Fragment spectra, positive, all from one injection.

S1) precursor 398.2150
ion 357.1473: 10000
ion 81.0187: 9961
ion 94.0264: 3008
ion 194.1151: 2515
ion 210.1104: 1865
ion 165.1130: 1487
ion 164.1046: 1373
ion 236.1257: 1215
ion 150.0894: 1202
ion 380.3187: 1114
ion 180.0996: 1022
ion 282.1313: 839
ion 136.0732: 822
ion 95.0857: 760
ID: Ion formula probably C18H33NNaO7+. This ion alone may not settle the call. (p = 0.71). Retention time: 614 s.

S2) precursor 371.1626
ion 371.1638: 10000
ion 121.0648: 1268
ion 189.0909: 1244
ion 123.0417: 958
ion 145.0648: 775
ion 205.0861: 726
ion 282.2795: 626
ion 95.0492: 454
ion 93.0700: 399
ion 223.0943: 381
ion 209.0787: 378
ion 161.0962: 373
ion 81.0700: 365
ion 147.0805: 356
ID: Fragments with one fitting formula: 121.0648 C8H9O+, 95.0492 C6H7O+, 93.0700 C7H9+. No confident formula. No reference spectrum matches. Retention time: 616 s.

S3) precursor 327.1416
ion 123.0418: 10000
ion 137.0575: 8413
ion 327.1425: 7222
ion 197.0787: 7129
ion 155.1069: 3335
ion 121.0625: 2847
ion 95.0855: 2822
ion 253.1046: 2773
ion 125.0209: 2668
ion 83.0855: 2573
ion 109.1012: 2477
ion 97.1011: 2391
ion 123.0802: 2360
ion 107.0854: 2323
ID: Ion formula probably C14H24NaO7+. (p = 0.62). Retention time: 612 s.

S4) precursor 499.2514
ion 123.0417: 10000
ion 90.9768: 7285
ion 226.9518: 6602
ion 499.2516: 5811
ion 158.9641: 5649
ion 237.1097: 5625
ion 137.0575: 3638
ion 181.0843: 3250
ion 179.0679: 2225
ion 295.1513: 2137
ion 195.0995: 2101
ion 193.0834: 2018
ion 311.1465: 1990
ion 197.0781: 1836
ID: Ion formula probably C23H40NaO10+. (p = 0.75). Retention time: 612 s.

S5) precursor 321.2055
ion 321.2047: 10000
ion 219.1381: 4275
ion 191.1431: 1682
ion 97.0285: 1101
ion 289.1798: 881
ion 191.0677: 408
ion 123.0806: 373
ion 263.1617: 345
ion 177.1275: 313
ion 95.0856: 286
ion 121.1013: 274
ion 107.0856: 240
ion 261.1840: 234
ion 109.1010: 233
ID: Neutral losses: CH4O to 289.1798. C19H29O4+; most likely C19H28O4 as [M+H]+. No structure assigned. (p = 0.71). Retention time: 610 s.

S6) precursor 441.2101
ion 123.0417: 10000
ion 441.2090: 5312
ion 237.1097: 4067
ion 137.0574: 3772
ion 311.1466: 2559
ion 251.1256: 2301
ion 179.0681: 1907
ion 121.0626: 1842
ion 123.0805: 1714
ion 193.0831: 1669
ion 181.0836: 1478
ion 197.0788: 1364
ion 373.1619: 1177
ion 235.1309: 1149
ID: Peaks explained: 237.1097 C11H18NaO4+, 123.0417 C5H8NaO2+. C20H34NaO9+; most likely C20H34O9 as [M+Na]+. No structure assigned. (p = 0.85). Retention time: 611 s.

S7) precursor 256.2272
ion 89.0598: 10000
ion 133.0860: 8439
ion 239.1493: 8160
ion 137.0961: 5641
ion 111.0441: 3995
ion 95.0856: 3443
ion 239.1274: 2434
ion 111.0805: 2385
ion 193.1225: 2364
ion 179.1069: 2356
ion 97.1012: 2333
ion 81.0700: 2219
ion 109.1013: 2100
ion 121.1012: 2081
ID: C15H30NO2+; most likely C15H26O2 as [M+NH4]+. No structure assigned. (p = 0.76). Retention time: 611 s.

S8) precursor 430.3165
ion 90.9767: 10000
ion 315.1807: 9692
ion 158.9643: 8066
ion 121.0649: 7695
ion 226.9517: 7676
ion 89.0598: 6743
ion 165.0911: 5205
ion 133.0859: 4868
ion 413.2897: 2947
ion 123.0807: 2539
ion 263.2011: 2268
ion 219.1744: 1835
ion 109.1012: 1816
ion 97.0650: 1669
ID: Neutral losses: NH3 to 413.2897. C23H44NO6+; most likely C23H40O6 as [M+NH4]+. No structure assigned. (p = 0.93). Retention time: 617 s.

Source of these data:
Source given for the study: environmental samples
Mass spectrometer: Q Exactive
Run details: extract: PPL solid-phase extraction, methanol eluate; setting: dark incubation experiment; material: seawater dissolved organic matter extract
Study: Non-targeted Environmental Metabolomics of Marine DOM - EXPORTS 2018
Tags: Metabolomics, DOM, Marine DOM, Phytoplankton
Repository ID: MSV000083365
